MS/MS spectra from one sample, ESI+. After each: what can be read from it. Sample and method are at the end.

Spectrum(id=1, pepmass=139.1112, chargeState="1+", peaks=[(56.965, 100), (57.935, 5), (68.997, 6), (69.034, 5, "C4H5O+"), (69.070, 36, "C5H9+"), (79.055, 22, "C6H7+"), (81.070, 24, "C6H9+"), (83.050, 76, "C5H7O+"), (91.055, 6, "C7H7+"), (93.070, 56, "C7H9+"), (95.049, 5, "C6H7O+"), (95.086, 30, "C7H11+"), (97.065, 27, "C6H9O+"), (98.961, 34), (98.984, 8), (107.143, 4), (111.081, 6, "C7H11O+"), (116.972, 42), (121.040, 9), (121.101, 35, "C9H13+"), (139.111, 78, "C9H15O+ precursor")])
Annotation: The ion is C9H15O+. (p = 1.00). Retention 8.7 min.

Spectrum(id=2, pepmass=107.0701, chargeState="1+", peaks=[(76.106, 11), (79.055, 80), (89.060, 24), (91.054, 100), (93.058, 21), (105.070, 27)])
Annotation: The ion is C4H11O3+. Much of the strong signal is not assigned to this ion. Retention 8.6 min.

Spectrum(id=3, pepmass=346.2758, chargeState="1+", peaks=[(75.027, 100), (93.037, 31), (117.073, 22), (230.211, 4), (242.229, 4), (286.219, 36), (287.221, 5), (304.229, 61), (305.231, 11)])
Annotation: Neutral losses: C3H6 to 304.229. Formula candidates: C19H40NO2S+ (score 0.20, explains 77%). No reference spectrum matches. Retention 8.6 min.

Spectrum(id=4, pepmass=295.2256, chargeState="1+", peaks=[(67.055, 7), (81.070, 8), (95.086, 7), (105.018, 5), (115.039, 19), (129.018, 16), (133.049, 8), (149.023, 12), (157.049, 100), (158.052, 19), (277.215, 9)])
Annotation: The ion is C18H31O3+. Much of the strong signal is not assigned to this ion. Retention 8.6 min.

Spectrum(id=5, pepmass=135.1011, chargeState="1+", peaks=[(73.065, 100, "C4H9O+ (piece *CCOCC)"), (89.060, 22, "C4H9O2+")])
Annotation: [M+H]+ of C6H14O3, probably 2-(2-Ethoxyethoxy)ethanol, CCOCCOCCO. Likely class: Organooxygen compounds. (p = 0.80). Retention 8.6 min.
Chance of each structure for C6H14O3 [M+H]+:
- 2-(2-Ethoxyethoxy)ethanol, CCOCCOCCO: 0.80
- something else: 0.20

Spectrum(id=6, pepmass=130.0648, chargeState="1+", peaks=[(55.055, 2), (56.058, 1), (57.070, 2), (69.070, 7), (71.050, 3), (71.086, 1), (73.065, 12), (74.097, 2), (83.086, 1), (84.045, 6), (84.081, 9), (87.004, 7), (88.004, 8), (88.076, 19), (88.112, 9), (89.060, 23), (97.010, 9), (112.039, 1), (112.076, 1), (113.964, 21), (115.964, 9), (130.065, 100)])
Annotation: Best ion formula, uncertain: C9H8N+. The call may need more than this one scan. Retention 8.7 min.

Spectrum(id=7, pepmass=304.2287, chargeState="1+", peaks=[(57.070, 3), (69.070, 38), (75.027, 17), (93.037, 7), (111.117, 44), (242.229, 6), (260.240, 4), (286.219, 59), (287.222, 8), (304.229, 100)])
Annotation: Neutral losses: H2O to 286.219. By mass alone: 111.117 C8H15+, 69.070 C5H9+. Formula candidates: C16H34NO2S+ (score 0.49, explains 79%). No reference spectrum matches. Retention 8.7 min.

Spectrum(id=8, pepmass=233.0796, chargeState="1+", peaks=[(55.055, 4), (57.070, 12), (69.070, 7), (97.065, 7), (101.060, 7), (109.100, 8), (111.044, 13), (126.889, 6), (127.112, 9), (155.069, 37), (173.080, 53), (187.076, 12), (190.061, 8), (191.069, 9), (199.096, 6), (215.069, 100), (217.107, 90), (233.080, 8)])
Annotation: C13H13O4+; most likely C13H12O4 as [M+H]+. No structure assigned. Retention 8.6 min.

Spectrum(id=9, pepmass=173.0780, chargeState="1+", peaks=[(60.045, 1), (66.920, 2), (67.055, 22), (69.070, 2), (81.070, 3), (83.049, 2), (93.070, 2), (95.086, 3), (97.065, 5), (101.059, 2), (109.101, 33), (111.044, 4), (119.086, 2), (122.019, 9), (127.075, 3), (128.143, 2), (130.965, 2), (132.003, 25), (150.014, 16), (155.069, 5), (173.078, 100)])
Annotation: Best ion formula, uncertain: C6H14NaO4+. This scan alone may not settle the call. Retention 8.6 min.

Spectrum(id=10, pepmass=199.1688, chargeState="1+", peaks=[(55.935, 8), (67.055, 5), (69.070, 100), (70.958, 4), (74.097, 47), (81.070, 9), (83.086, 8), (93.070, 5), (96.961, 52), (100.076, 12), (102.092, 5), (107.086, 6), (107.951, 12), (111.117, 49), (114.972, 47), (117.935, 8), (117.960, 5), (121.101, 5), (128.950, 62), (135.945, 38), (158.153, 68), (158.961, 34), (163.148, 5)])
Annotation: C12H23O2+; most likely C12H22O2 as [M+H]+. No structure assigned. Much of the strong signal is not assigned to this ion. Retention 8.7 min.

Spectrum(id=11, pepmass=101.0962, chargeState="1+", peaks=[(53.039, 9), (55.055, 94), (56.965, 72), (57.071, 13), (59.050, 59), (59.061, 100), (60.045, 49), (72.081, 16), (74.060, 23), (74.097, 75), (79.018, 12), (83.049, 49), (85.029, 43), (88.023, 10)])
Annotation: C6H13O+; most likely C6H12O as [M+H]+. No structure assigned. Much of the strong signal is not assigned to this ion. Retention 8.7 min.

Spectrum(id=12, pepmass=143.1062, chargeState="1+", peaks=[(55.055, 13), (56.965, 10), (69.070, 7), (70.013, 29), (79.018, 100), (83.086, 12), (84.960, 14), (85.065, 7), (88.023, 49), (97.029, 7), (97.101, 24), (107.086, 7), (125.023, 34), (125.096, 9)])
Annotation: C8H15O2+; most likely C8H14O2 as [M+H]+. No structure assigned. Much of the strong signal is not assigned to this ion. Retention 8.7 min.

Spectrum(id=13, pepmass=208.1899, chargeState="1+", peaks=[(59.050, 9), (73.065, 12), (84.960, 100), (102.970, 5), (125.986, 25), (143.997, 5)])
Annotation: Best ion formula, uncertain: C10H26NO3+. This scan alone may not settle the call. Much of the strong signal is not assigned to this ion. Retention 8.6 min.

Spectrum(id=14, pepmass=135.1011, chargeState="1+", peaks=[(73.065, 100, "C4H9O+ (piece *CCOCC)"), (89.060, 18, "C4H9O2+")])
Annotation: [M+H]+ of C6H14O3, probably 2-(2-Ethoxyethoxy)ethanol, CCOCCOCCO. Likely class: Organooxygen compounds. (p = 0.80). Retention 8.7 min.
Chance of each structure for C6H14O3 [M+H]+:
- 2-(2-Ethoxyethoxy)ethanol, CCOCCOCCO: 0.80
- something else: 0.20

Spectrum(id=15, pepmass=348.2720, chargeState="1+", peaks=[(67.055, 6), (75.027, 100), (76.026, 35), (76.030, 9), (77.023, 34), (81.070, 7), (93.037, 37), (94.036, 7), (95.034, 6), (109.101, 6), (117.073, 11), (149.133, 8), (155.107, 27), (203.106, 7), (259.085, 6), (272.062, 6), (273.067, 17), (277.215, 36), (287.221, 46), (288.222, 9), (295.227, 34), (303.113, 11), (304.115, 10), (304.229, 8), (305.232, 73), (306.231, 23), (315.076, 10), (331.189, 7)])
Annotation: By mass alone: 149.133 C11H17+, 109.101 C8H13+, 81.070 C6H9+, 77.023 C2H5O3+, 67.055 C5H7+. No formula scored well. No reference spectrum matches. Retention 8.7 min.

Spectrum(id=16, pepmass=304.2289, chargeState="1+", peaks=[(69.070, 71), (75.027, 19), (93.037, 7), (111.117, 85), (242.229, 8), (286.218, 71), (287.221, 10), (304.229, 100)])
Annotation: Neutral losses: H2O to 286.218. Formula candidates: C16H34NO2S+ (score 0.57, explains 72%). The first would be C16H33NO2S as [M+H]+. If C16H34NO2S+: peaks explained: 286.218 C16H32NOS+, 111.117 C8H15+, 93.037 C3H9OS+, 75.027 C3H7S+, 69.070 C5H9+. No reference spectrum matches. Retention 8.6 min.

Spectrum(id=17, pepmass=83.0858, chargeState="1+", peaks=[(55.055, 100, "C4H7+"), (56.050, 52), (61.905, 22)])
Annotation: C6H11+; most likely C6H12O as [M+H-H2O]+. No structure assigned. This scan alone may not settle the call. (p = 0.84). Retention 8.6 min.
Chance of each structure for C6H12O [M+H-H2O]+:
- 2-HEXEN-1-OL, CCCC=CCO: 0.19
- Cyclohexanol, OC1CCCCC1: 0.06
- 1-hexen-3-ol, C=CC(O)CCC: 0.05
- something else: 0.70

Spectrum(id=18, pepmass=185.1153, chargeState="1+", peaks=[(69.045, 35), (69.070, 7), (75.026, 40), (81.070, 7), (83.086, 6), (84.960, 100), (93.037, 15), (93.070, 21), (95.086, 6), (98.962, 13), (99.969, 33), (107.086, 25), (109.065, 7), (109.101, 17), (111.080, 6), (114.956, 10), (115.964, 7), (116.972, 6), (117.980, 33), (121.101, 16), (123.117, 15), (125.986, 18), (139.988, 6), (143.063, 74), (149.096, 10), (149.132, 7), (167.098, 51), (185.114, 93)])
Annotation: By mass alone: 123.117 C9H15+, 111.080 C7H11O+, 109.065 C7H9O+, 107.086 C8H11+. No formula scored well. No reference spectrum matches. Retention 8.8 min.

Spectrum(id=19, pepmass=191.1632, chargeState="1+", peaks=[(59.050, 100, "C3H7O+"), (62.899, 5), (67.055, 8, "C5H7+"), (81.070, 7, "C6H9+"), (84.938, 6), (87.044, 13, "C4H7O2+"), (93.070, 10, "C7H9+"), (101.060, 12, "C5H9O2+"), (107.085, 7, "C8H11+"), (119.049, 17), (119.086, 8), (133.101, 12), (135.117, 26), (147.116, 16), (148.823, 6), (151.112, 8), (155.148, 7), (175.148, 30)])
Annotation: Best ion formula, uncertain: C10H23O3+. (p = 0.58). Retention 8.7 min.
Chance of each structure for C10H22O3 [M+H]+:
- CCOCCCC(OCC)OCC (in silico): 0.06
- 1-(1-butoxypropan-2-yloxy)propan-2-ol, CCCCOCC(C)OCC(C)O: 0.05
- something else: 0.89

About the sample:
Listed for the study as a whole: Bacteria, Fungi
Mass spectrometer: Q Exactive Plus
Study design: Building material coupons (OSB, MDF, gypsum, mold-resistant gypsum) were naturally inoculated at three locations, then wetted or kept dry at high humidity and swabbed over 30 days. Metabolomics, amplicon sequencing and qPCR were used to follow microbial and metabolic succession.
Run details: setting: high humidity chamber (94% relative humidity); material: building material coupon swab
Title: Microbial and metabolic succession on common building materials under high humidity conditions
